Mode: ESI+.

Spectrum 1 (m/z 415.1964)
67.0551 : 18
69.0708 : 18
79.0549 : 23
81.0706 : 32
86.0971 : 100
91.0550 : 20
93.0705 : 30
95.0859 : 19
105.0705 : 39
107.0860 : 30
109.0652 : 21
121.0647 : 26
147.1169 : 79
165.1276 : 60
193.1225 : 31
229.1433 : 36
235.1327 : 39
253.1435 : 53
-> Losses from the precursor: C6H10O5 to 253.1435, C6H12O6 to 235.1327. Low-mass fragments fit 165.1276 C11H17O+, 147.1169 C11H15+, 121.0647 C8H9O+, 109.0652 C7H9O+, 107.0860 C8H11+, 105.0705 C8H9+, 95.0859 C7H11+, 93.0705 C7H9+, 86.0971 C5H12N+, 81.0706 C6H9+, 79.0549 C6H7+. Possible markers: 86.0971 (leucine or isoleucine immonium). Tentative formulas, best first: C21H27N4O5+ 0.10. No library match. CE 27.5.

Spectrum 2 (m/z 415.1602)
69.0344 : 21 C4H5O+
85.0292 : 55 C4H5O2+
89.0603 : 71 C4H9O2+
91.0547 : 19 C7H7+
111.0559 : 21
119.0493 : 22 C8H7O+
137.0598 : 58 C8H9O2+
147.0443 : 84 C9H7O2+
161.0599 : 58 C10H9O2+
164.0709 : 31
165.0549 : 100 C9H9O3+
173.0599 : 24 C11H9O2+
175.0600 : 26 C7H11O5+
203.0707 : 63 C12H11O3+
245.0809 : 35
263.0922 : 33 C14H15O5+
367.1186 : 18
385.1280 : 20
-> C19H27O10+; most likely C19H26O10 as [M+H]+. No structure assigned. CE 27.5.

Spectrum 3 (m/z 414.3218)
67.0551 : 13 C5H7+
71.0865 : 6 C5H11+
79.0549 : 9 C6H7+
81.0706 : 14 C6H9+
91.0546 : 6 C7H7+
93.0705 : 14 C7H9+
95.0863 : 15 C7H11+
99.0808 : 10 C6H11O+
105.0704 : 6 C8H9+
107.0861 : 7 C8H11+
119.0860 : 15 C9H11+
121.1017 : 6 C9H13+
133.1012 : 5 C10H13+
135.1172 : 8 C10H15+
161.1327 : 5 C12H17+
179.1430 : 21 C12H19O+
277.2172 : 17
351.2533 : 100 C21H35O4+ (loss of C2H9NO)
-> C23H44NO5+; most likely C23H40O5 as [M+NH4]+. No structure assigned. CE 27.5.

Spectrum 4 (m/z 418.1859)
60.0454 : 16 C2H6NO+
93.0705 : 4 C7H9+
107.0861 : 4
122.0366 : 5
131.0493 : 13 C9H7O+
137.0599 : 100 C8H9O2+
163.0755 : 7 C10H11O2+
167.0707 : 18 C9H11O3+
168.0741 : 11
181.0493 : 6 C9H9O4+
182.0534 : 4
263.1077 : 4
291.1006 : 5
323.1280 : 9 C20H19O4+ (loss of C2H9NO3)
341.1389 : 26 C20H21O5+ (loss of C2H7NO2)
359.1490 : 8 C20H23O6+ (loss of C2H5NO)
388.1468 : 3
-> C22H28NO7+; most likely C22H27NO7 as [M+H]+. No structure assigned. CE 27.5.

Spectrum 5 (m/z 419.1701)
85.0292 : 20 C4H5O2+
93.0706 : 15 C7H9+
95.0862 : 12 C7H11+
105.0187 : 13 C3H5O4+
107.0495 : 12 C7H7O+
107.0860 : 20 C8H11+
127.0395 : 14 C6H7O3+
135.1169 : 17 C10H15+
167.0705 : 59 C9H11O3+
181.0503 : 11 C9H9O4+
191.0703 : 16 C11H11O3+
208.0522 : 15 C14H8O2+•
217.0856 : 13 C13H13O3+
269.0816 : 20 C16H13O4+
315.0865 : 79 C17H15O6+
330.1096 : 100 C18H18O6+•
383.1478 : 16
401.1607 : 13 C22H25O7+ (loss of H2O)
-> [M+H]+ of C22H26O8; probably syringaresinol, COc1cc(C2OCC3C(c4cc(OC)c(O)c(OC)c4)OCC23)cc(OC)c1O or a near isomer. CE 27.5.
Possible structures for C22H26O8 [M+H]+ (probability): 0.47 syringaresinol, COc1cc(C2OCC3C(c4cc(OC)c(O)c(OC)c4)OCC23)cc(OC)c1O; 0.53 not listed

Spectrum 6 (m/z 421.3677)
55.0551 : 12 C4H7+
57.0708 : 16 C4H9+
69.0707 : 20 C5H9+
71.0864 : 11 C5H11+
81.0705 : 16 C6H9+
83.0499 : 24 C5H7O+
83.0863 : 10 C6H11+
95.0861 : 16 C7H11+
97.1018 : 7 C7H13+
107.0859 : 7 C8H11+
109.1016 : 10 C8H13+
123.0807 : 9 C8H11O+
137.0597 : 15 C8H9O2+
139.0753 : 8 C8H11O2+
161.0963 : 12 C11H13O+
375.3626 : 14 C26H47O+ (loss of CH2O2)
403.3569 : 30 C27H47O2+ (loss of H2O)
421.3678 : 100 precursor
-> C27H49O3+; most likely C27H48O3 as [M+H]+. No structure assigned. CE 27.5.

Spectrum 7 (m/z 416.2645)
81.0705 : 7 C6H9+
91.0548 : 5 C7H7+
105.0703 : 5 C8H9+
107.0859 : 14 C8H11+
109.1016 : 7 C8H13+
121.1016 : 10 C9H13+
133.1015 : 100 C10H13+
135.0807 : 10 C9H11O+
137.0963 : 48 C9H13O+
147.0440 : 5 C9H7O2+
149.1325 : 9 C11H17+
167.0704 : 13 C9H11O3+
173.1325 : 6 C13H17+
181.0499 : 14 C9H9O4+
191.1432 : 65 C13H19O+
206.0820 : 6 C11H12NO3+
209.1539 : 38 C13H21O2+
254.1474 : 8
-> C21H38NO7+; most likely C21H34O7 as [M+NH4]+. No structure assigned. CE 27.5.

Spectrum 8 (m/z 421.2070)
69.0344 : 14 C4H5O+
69.0707 : 16 C5H9+
71.0500 : 14 C4H7O+
81.0706 : 57 C6H9+
85.0291 : 16 C4H5O2+
85.0654 : 11 C5H9O+
95.0862 : 36 C7H11+
99.0810 : 12 C6H11O+
107.0496 : 10 C7H7O+
109.0288 : 10 C6H5O2+
121.0288 : 11 C7H5O2+
127.0392 : 13 C6H7O3+
137.1327 : 31 C10H17+
155.1431 : 100 C10H19O+
173.1538 : 64 C10H21O2+
311.0670 : 12
353.0772 : 15
403.1138 : 23
-> C19H33O10+; most likely C19H32O10 as [M+H]+. No structure assigned. CE 27.5.

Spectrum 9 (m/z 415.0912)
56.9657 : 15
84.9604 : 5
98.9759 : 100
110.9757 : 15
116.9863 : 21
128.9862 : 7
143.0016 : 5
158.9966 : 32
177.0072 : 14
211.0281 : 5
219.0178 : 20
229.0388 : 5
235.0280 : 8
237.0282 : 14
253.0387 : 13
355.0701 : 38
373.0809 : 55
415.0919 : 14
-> Likely calcium adduct ion: CaC16H23O10+. CE 27.5.

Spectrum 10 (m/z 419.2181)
118.0657 : 3
164.0709 : 19 C9H10NO2+
166.1231 : 3
208.0971 : 87 C11H14NO3+
212.1283 : 10 C11H18NO3+
375.2285 : 11 C21H31N2O4+ (loss of CO2)
419.2180 : 100 precursor
-> Tentative composition C22H31N2O6+. CE 27.5.

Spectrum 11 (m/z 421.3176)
57.0708 : 16 C4H9+
209.1287 : 6 C11H17N2O2+
275.1757 : 5 C16H23N2O2+
292.2022 : 4 C16H26N3O2+
293.1855 : 5
302.1864 : 9
376.2596 : 100 C21H34N3O3+ (loss of C2H7N)
421.3170 : 6 precursor
-> Tentative composition C23H41N4O3+. CE 27.5.

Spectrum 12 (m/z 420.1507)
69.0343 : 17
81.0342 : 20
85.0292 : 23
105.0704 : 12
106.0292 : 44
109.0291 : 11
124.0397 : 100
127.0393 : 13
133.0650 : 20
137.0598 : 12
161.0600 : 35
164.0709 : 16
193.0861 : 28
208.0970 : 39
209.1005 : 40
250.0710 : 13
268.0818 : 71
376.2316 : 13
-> Tentative formulas, best first: C17H26NO11+ 0.67. Top candidate: [M+NH4]+ of C17H22O11. Assuming C17H26NO11+: peaks explained: 268.0818 C12H14NO6+, 208.0970 C11H14NO3+, 193.0861 C11H13O3+, 164.0709 C9H10NO2+, 161.0600 C10H9O2+, 137.0598 C8H9O2+, 133.0650 C9H9O+, 127.0393 C6H7O3+, 109.0291 C6H5O2+, 105.0704 C8H9+, 85.0292 C4H5O2+, 81.0342 C5H5O+, 69.0343 C4H5O+. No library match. CE 27.5.

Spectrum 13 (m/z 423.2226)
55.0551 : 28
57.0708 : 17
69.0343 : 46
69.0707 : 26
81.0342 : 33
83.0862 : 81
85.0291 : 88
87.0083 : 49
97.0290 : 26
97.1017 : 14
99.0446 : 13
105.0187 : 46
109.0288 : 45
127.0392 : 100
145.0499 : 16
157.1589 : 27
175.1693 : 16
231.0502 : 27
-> Low-mass fragments fit 157.1589 C10H21O+, 145.0499 C6H9O4+, 127.0392 C6H7O3+, 109.0288 C6H5O2+, 105.0187 C3H5O4+, 99.0446 C5H7O2+, 97.1017 C7H13+, 97.0290 C5H5O2+, 87.0083 C3H3O3+, 85.0291 C4H5O2+, 83.0862 C6H11+, 81.0342 C5H5O+. No formula scored well. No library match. CE 27.5.

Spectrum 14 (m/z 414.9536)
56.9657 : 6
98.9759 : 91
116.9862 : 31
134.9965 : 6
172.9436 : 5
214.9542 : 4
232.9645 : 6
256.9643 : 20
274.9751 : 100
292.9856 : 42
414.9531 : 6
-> Reads as inorganic or metal-containing ion. CE 27.5.

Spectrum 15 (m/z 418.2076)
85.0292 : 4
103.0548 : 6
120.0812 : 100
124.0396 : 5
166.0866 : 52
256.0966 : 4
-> Tentative formulas, best first: C19H32NO9+ 0.83. Top candidate: [M+NH4]+ of C19H28O9. Assuming C19H32NO9+: fragments: 166.0866 C9H12NO2+, 103.0548 C8H7+, 85.0292 C4H5O2+. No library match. CE 27.5.

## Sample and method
Source given for the study: Forsythia viridissima
Instrument: Q Exactive
Study: Reference metabolome of Forsythia viridissima, several tissues, redundant spectra removed
